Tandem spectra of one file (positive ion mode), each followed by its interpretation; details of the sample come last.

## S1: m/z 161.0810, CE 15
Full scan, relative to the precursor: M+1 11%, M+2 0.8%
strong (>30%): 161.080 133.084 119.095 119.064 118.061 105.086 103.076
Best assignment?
Best ion formula, uncertain: C7H13O4+. This scan alone may not settle the call. Confidence 0.88. RT = 13.9 min.
Assigned peaks: 161.080 = precursor | 133.084 = C6H13O3+ (loss of CO) | 103.076 = C5H11O2+ (loss of C2H2O2)

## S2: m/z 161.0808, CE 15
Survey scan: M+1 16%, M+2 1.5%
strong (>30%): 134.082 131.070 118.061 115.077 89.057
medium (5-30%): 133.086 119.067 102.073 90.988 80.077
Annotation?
Best ion formula, uncertain: C7H13O4+. Confidence 0.75. RT = 13.9 min.
Assigned peaks: 133.086 = C6H13O3+ (loss of CO) | 131.070 = C6H11O3+ (loss of CH2O) | 115.077 = C6H11O2+ (loss of CH2O2) | 89.057 = C4H9O2+ (loss of C3H4O2)

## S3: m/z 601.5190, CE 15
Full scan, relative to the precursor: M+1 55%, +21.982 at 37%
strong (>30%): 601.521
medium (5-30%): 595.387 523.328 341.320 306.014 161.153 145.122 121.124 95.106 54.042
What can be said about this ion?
Best ion formula, uncertain: C39H69O4+. This scan alone may not settle the call. RT = 14.0 min

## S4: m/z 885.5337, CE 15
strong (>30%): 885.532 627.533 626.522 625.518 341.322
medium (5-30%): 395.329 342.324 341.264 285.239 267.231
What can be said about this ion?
A weak lead: PI 36:2, C45H83O13P, [M+Na]+. This scan alone may not settle the call. Confidence 0.67. The spectrum may be mixed. RT = 13.8 min.
Assigned peaks: 885.532 = precursor | 341.322 = C25H41+ | 285.239 = C17H33O3+

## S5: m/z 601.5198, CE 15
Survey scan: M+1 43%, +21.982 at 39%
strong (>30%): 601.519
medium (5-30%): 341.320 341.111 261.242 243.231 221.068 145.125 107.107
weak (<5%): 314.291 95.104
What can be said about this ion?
No confident match or formula. RT = 13.9 min

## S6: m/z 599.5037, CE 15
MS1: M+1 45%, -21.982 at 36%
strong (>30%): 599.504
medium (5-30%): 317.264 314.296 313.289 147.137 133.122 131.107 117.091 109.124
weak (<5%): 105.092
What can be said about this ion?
Best ion formula, uncertain: C37H68NaO4+. This ion alone may not settle the call. Confidence 0.51. RT = 14.0 min.
Assigned peaks: 599.504 = precursor | 317.264 = C18H37O4+ | 147.137 = C8H19O2+ | 133.122 = C7H17O2+ | 131.107 = C7H15O2+ | 117.091 = C6H13O2+ | 105.092 = C5H13O2+

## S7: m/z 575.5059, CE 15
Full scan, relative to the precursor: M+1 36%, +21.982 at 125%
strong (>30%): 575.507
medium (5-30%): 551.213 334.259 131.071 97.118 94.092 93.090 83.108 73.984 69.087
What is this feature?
Best ion formula, uncertain: C37H67O4+. This scan alone may not settle the call. RT = 13.9 min

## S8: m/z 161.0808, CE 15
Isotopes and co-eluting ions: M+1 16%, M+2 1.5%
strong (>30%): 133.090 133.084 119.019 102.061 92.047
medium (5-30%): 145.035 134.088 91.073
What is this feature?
Likely formula C7H12O4 ([M+H]+, ion C7H13O4+). This scan alone may not settle the call. Confidence 0.71. RT = 13.9 min.
Assigned peaks: 133.084 = C6H13O3+ (loss of CO) | 91.073 = C4H11O2+ (loss of C3H2O2)

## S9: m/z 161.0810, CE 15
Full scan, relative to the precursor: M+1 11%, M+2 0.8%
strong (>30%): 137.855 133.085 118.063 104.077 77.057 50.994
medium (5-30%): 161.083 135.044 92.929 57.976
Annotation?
Best ion formula, uncertain: C7H13O4+. This scan alone may not settle the call. Much of the strong signal is not assigned to this ion. RT = 13.9 min

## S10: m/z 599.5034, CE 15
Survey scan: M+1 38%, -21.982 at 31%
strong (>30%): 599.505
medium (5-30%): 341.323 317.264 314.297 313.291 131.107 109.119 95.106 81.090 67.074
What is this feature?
Best ion formula, uncertain: C37H68NaO4+. This ion alone may not settle the call. RT = 13.8 min

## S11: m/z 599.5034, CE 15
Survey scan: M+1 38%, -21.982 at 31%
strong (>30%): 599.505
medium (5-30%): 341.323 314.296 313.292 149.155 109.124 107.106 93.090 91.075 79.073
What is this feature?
Best ion formula, uncertain: C37H68NaO4+. This ion alone may not settle the call. RT = 13.9 min

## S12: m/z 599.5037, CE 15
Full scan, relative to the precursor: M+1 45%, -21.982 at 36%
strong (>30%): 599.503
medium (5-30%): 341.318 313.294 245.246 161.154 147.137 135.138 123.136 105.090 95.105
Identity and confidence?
Best ion formula, uncertain: C37H68NaO4+. This ion alone may not settle the call. RT = 14.0 min

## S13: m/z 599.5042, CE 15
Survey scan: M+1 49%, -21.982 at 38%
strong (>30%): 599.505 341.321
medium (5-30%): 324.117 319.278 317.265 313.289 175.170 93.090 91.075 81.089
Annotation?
Best ion formula, uncertain: C37H68NaO4+. This ion alone may not settle the call. RT = 14.0 min

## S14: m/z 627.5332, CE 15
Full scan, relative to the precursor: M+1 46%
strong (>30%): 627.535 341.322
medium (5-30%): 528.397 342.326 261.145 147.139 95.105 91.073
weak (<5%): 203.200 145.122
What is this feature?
Best ion formula, uncertain: C41H71O4+. This scan alone may not settle the call. Confidence 0.72. RT = 13.9 min.
Assigned peaks: 627.535 = precursor | 341.322 = C25H41+ | 261.145 = C16H21O3+ | 203.200 = C12H27O2+ | 147.139 = C8H19O2+ | 145.122 = C8H17O2+

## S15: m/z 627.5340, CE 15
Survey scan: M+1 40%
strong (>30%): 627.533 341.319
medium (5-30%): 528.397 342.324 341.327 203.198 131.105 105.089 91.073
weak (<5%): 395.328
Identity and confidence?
Best ion formula, uncertain: C41H71O4+. This scan alone may not settle the call. Confidence 0.72. RT = 14.0 min.
Assigned peaks: 627.533 = precursor | 395.328 = C28H43O+ | 341.319 = C25H41+ | 203.198 = C12H27O2+ | 131.105 = C7H15O2+ | 105.089 = C5H13O2+ | 91.073 = C4H11O2+

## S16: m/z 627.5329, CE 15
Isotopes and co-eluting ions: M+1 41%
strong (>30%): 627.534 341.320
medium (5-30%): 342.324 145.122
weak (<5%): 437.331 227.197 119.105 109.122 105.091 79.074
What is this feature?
Best ion formula, uncertain: C41H71O4+. This scan alone may not settle the call. Confidence 0.72. RT = 14.0 min.
Assigned peaks: 627.534 = precursor | 341.320 = C25H41+ | 145.122 = C8H17O2+ | 119.105 = C6H15O2+ | 105.091 = C5H13O2+

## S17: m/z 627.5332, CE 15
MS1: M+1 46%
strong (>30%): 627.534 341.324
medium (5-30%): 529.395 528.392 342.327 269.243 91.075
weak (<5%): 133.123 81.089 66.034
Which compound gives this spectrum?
Best ion formula, uncertain: C41H71O4+. This scan alone may not settle the call. RT = 13.9 min

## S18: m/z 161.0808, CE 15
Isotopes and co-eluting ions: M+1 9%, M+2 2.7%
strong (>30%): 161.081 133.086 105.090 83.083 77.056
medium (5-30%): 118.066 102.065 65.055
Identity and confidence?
Likely formula C7H12O4 ([M+H]+, ion C7H13O4+). This scan alone may not settle the call. Confidence 0.71. RT = 13.9 min.
Assigned peaks: 161.081 = precursor | 133.086 = C6H13O3+ (loss of CO) | 105.090 = C5H13O2+ (loss of C2O2)

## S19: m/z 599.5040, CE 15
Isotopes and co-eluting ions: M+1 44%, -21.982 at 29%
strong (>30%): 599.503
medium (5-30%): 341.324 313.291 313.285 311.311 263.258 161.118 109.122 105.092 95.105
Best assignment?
Best ion formula, uncertain: C37H68NaO4+. This ion alone may not settle the call. RT = 13.9 min

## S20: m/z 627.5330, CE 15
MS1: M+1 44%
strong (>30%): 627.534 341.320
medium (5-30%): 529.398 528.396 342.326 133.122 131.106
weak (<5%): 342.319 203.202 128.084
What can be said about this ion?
Best ion formula, uncertain: C41H71O4+. This scan alone may not settle the call. Confidence 0.72. RT = 13.8 min.
Assigned peaks: 627.534 = precursor | 341.320 = C25H41+ | 203.202 = C12H27O2+ | 133.122 = C7H17O2+ | 131.106 = C7H15O2+

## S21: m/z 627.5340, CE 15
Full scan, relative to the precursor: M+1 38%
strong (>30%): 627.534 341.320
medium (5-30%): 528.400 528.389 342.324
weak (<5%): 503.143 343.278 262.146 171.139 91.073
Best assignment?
Best ion formula, uncertain: C41H71O4+. This scan alone may not settle the call. Confidence 0.72. RT = 13.9 min.
Assigned peaks: 627.534 = precursor | 341.320 = C25H41+ | 171.139 = C10H19O2+

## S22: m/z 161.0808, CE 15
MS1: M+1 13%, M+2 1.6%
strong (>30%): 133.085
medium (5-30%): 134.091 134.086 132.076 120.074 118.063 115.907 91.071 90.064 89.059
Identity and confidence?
Best ion formula, uncertain: C7H13O4+. This scan alone may not settle the call. Confidence 0.88. RT = 14.0 min.
Assigned peaks: 133.085 = C6H13O3+ (loss of CO) | 89.059 = C4H9O2+ (loss of C3H4O2)

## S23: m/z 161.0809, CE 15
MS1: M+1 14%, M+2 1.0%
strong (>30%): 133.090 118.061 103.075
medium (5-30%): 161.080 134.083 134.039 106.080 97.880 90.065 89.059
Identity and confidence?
Best ion formula, uncertain: C7H13O4+. This scan alone may not settle the call. RT = 14.0 min

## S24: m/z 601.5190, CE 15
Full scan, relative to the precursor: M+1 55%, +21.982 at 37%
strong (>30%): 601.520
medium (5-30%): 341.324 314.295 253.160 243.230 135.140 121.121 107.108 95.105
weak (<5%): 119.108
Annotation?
Best ion formula, uncertain: C39H69O4+. This scan alone may not settle the call. RT = 14.0 min

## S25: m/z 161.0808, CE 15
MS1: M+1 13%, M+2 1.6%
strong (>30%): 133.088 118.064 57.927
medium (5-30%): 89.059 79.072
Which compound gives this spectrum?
Best ion formula, uncertain: C7H13O4+. This scan alone may not settle the call. RT = 14.0 min

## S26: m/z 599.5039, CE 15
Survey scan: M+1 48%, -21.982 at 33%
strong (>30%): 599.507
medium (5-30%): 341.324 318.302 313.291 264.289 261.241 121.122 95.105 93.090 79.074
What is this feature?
No annotation. RT = 13.9 min

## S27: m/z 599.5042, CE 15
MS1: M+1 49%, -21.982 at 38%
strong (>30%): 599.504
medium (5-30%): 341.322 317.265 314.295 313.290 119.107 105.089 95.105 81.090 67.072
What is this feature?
Best ion formula, uncertain: C37H68NaO4+. This ion alone may not settle the call. RT = 14.0 min

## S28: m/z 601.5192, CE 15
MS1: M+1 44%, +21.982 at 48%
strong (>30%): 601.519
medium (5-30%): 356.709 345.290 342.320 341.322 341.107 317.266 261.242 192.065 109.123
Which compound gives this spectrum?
Unassigned. RT = 14.0 min

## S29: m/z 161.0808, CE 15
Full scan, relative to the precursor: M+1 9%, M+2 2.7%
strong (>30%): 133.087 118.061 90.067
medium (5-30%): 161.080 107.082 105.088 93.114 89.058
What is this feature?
Likely formula C7H12O4 ([M+H]+, ion C7H13O4+). Confidence 0.72. RT = 13.8 min.
Assigned peaks: 161.080 = precursor | 133.087 = C6H13O3+ (loss of CO) | 89.058 = C4H9O2+ (loss of C3H4O2)

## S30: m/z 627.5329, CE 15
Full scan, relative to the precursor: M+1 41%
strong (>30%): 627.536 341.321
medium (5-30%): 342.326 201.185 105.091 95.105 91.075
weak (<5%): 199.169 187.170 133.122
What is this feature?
Best ion formula, uncertain: C41H71O4+. This scan alone may not settle the call. Confidence 0.72. RT = 14.0 min.
Assigned peaks: 627.536 = precursor | 341.321 = C25H41+ | 201.185 = C12H25O2+ | 199.169 = C12H23O2+ | 187.170 = C11H23O2+ | 133.122 = C7H17O2+ | 105.091 = C5H13O2+ | 91.075 = C4H11O2+

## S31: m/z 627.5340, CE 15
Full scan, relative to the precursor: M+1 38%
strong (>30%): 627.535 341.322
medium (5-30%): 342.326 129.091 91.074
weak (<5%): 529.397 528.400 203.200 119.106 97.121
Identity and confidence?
Best ion formula, uncertain: C41H71O4+. This scan alone may not settle the call. Confidence 0.72. RT = 13.9 min.
Assigned peaks: 627.535 = precursor | 341.322 = C25H41+ | 203.200 = C12H27O2+ | 129.091 = C7H13O2+ | 119.106 = C6H15O2+ | 91.074 = C4H11O2+

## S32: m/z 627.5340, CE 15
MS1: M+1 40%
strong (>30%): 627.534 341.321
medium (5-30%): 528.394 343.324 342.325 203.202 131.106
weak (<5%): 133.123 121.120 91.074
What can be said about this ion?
Best ion formula, uncertain: C41H71O4+. This scan alone may not settle the call. Confidence 0.72. RT = 14.0 min.
Assigned peaks: 627.534 = precursor | 341.321 = C25H41+ | 203.202 = C12H27O2+ | 133.123 = C7H17O2+ | 131.106 = C7H15O2+ | 91.074 = C4H11O2+

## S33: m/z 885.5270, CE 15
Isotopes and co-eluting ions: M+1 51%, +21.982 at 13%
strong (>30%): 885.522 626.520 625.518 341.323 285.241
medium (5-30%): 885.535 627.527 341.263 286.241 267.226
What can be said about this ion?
No annotation. RT = 13.9 min

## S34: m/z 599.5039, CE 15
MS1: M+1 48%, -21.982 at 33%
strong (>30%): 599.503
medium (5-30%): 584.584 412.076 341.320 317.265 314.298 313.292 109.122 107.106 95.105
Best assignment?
Best ion formula, uncertain: C37H68NaO4+. This ion alone may not settle the call. RT = 13.9 min

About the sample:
Acquired on: Waters SYNAPT G2-S
